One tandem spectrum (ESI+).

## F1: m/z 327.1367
57.0708 94 C4H9+
67.0552 8 C5H7+
79.9704 6
84.0812 13 C5H10N+
109.1019 10 C8H13+
127.1118 32
229.0522 7
270.0784 100
327.1381 57 C18H20ClN4+ precursor
Annotation?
The ion is C18H20ClN4+. Estimated probability 0.97. Eluted at 13.7 min.

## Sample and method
Acquired on: Q Exactive
Run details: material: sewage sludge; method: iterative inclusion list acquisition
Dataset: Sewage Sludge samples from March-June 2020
